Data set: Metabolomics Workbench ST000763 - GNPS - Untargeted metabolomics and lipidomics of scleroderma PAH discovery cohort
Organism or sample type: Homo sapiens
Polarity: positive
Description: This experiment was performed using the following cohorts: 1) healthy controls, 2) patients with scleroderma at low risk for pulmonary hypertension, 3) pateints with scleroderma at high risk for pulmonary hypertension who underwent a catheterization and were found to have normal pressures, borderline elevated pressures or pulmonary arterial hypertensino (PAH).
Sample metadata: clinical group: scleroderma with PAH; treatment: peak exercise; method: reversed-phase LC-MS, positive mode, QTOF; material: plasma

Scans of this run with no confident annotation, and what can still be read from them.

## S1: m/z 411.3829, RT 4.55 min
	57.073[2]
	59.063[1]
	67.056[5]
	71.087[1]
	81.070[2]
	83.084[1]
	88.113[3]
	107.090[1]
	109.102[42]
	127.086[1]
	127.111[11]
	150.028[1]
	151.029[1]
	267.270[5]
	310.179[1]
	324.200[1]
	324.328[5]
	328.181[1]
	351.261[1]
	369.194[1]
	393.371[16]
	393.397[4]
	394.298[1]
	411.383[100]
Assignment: Ion formula probably C26H51O3+. A better scan would help confirm this.
Peaks:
m/z 81.070 C6H9+
m/z 109.102 C8H13+
m/z 127.111 C8H15O+
m/z 267.270 C18H35O+ loss of C8H16O2
m/z 393.371 C26H49O2+ loss of H2O
m/z 411.383 C26H51O3+ (precursor)

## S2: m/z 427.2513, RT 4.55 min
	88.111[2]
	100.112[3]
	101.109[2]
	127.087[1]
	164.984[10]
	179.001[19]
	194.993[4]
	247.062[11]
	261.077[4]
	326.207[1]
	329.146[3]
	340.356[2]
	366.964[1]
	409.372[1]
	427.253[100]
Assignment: Small ions: 100.112 C6H14N+, 88.111 C5H14N+.

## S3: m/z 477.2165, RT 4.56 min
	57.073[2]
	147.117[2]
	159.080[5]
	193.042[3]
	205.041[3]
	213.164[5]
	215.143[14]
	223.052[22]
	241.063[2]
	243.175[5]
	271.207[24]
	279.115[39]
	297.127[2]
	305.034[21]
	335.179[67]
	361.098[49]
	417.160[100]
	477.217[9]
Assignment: Formula candidates: C22H39O7P2+ 0.16.

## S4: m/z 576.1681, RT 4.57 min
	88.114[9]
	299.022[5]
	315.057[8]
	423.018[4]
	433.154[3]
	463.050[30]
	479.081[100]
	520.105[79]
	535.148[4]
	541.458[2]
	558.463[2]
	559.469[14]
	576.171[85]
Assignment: Neutral losses: C4H8 to 520.105. Formula candidates: C25H31NNaO13+ 0.42; C31H30NO8S+ 0.13.

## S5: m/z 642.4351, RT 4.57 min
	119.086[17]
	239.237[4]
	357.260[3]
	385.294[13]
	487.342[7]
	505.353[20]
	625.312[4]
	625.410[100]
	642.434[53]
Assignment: Neutral losses: NH3 to 625.410. Small ions: 119.086 C9H11+.

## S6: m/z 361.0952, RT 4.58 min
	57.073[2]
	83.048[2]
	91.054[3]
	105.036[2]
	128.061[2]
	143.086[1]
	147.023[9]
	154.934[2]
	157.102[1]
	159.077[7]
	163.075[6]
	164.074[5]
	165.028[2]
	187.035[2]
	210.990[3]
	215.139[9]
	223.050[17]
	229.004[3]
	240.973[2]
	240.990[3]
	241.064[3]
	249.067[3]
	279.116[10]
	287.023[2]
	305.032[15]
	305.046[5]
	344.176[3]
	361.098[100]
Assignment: Ion formula probably C15H23O6P2+. May be an in-source fragment.

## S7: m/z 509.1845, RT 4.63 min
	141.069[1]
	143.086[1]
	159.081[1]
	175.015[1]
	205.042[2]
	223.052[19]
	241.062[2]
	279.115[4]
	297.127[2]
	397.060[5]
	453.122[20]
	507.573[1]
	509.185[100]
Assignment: Likely metal adduct ion.

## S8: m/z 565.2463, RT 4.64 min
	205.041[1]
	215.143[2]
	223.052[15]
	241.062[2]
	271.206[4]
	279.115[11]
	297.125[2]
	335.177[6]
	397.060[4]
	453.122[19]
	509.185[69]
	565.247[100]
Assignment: Ion formula probably C29H43O7P2+.
Peaks:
m/z 223.052 C11H12O3P+
m/z 271.206 C19H27O+
m/z 279.115 C15H20O3P+
m/z 397.060 C17H19O7P2+ loss of C12H24
m/z 453.122 C21H27O7P2+ loss of C8H16
m/z 509.185 C25H35O7P2+ loss of C4H8
m/z 565.247 C29H43O7P2+ (precursor)

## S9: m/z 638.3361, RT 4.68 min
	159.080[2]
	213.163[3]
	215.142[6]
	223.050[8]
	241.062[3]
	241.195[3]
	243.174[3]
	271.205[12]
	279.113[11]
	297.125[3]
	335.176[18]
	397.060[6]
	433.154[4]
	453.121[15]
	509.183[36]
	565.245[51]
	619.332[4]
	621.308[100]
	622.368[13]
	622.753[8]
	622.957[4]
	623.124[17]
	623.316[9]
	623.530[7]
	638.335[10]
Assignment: Ion formula probably C33H54NO7P2+.
Peaks:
m/z 215.142 C15H19O+
m/z 223.050 C4H17O6P2+
m/z 271.205 C19H27O+
m/z 397.060 C17H19O7P2+
m/z 433.154 C19H31O7P2+
m/z 453.121 C21H27O7P2+ loss of C12H27N
m/z 509.183 C25H35O7P2+ loss of C8H19N
m/z 621.308 C33H51O7P2+ loss of NH3
m/z 638.335 C33H54NO7P2+ (precursor)
Ranked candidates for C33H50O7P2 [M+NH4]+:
39% CC(C)(C)c1ccc(OP2OCC3(CO2)COP(=O)(Oc2ccc(C(C)(C)C)cc2C(C)(C)C)OC3)c(C(C)(C)C)c1
61% something else

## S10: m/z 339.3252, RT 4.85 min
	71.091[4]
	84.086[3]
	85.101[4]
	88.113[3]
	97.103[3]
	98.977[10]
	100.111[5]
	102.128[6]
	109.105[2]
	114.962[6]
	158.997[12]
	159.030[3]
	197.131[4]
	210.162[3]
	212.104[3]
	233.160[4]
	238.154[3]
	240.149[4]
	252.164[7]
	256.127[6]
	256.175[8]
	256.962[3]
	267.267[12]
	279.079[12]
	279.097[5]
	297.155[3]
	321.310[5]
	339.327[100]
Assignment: Ion formula probably C22H43O2+.

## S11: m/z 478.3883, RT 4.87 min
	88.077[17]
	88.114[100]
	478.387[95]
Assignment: Ion formula probably C29H52NO4+. A better scan would help confirm this.

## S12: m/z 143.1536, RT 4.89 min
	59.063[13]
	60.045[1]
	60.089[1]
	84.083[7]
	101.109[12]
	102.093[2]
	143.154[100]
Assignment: Ion formula probably C8H19N2+. The call may need more than this one scan.

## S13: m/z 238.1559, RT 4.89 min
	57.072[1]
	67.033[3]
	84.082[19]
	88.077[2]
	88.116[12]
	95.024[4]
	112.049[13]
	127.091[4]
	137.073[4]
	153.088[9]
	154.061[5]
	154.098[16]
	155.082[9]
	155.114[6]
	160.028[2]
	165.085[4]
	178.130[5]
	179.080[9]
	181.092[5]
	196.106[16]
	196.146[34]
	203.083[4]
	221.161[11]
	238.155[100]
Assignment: Ion formula probably C12H20N3O2+. A better scan would help confirm this.

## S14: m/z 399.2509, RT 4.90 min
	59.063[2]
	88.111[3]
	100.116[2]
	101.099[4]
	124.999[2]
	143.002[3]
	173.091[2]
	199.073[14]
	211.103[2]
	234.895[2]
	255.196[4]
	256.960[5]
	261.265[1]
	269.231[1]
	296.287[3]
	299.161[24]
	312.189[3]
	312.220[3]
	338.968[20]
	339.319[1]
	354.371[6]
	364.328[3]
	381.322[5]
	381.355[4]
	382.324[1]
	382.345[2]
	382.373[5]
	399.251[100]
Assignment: Tentatively Tri(butoxyethyl)phosphate, CCCCOCCOP(=O)(OCCOCCCC)OCCOCCCC or a related isomer (C18H39O7P, [M+H]+).

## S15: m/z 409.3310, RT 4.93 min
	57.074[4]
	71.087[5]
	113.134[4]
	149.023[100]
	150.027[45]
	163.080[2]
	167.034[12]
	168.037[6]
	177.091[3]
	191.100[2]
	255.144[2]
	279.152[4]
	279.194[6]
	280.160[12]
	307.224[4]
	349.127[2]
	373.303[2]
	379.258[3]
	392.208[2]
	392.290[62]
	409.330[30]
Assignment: Ion formula probably C25H45O4+. A better scan would help confirm this.

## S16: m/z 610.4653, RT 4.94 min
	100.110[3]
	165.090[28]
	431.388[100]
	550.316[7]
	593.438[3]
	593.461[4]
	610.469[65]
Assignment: Ion C35H64NO7+, likely [M+NH4]+ of C35H60O7; structure open. A better scan would help confirm this.
Peaks:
m/z 431.388 C29H51O2+ loss of C6H13NO5
m/z 610.469 C35H64NO7+ (precursor)
Ranked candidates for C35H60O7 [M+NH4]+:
33% Cc1c(C)c2c(c(C)c1OC1OC(CO)C(O)C(O)C1O)CCC(C)(CCCC(C)CCCC(C)CCCC(C)C)O2
3% Cc1c(C)c2c(c(C)c1OC1OC(C(O)CO)C(O)C1O)CCC(C)(CCCC(C)CCCC(C)CCCC(C)C)O2
64% something else

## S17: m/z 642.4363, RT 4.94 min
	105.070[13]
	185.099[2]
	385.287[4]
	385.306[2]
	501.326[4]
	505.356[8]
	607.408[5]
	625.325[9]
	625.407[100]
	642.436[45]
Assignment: Ion formula probably C38H60NO7+.
Peaks:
m/z 105.070 C8H9+
m/z 625.407 C38H57O7+ loss of NH3
m/z 642.436 C38H60NO7+ (precursor)
Ranked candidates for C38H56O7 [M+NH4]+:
10% CCCCCCCCCCCCCCCC(=O)OCC(O)C1OC(c2ccc(C)cc2)OC2COC(c3ccc(C)cc3)OC21 (in silico)
90% something else

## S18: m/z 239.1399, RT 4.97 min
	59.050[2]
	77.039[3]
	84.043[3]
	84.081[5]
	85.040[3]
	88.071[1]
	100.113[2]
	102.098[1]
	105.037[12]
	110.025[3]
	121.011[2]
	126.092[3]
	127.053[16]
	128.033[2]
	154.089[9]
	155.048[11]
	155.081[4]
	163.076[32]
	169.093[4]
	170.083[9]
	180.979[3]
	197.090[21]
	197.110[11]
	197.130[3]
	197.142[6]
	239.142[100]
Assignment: Small ions: 126.092 C7H12NO+, 110.025 C5H4NO2+, 100.113 C6H14N+, 85.040 C3H5N2O+, 84.081 C5H10N+, 77.039 C6H5+, 59.050 C3H7O+. Often a marker: 84.081 (lysine or pipecolate immonium); isomers are possible.

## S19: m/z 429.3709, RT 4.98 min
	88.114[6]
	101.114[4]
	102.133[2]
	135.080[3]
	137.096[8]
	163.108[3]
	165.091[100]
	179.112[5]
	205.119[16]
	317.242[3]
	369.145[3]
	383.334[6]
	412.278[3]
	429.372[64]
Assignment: Composition C29H49O2+; not identified further. A better scan would help confirm this.
Peaks:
m/z 137.096 C9H13O+
m/z 165.091 C10H13O2+
m/z 429.372 C29H49O2+ (precursor)
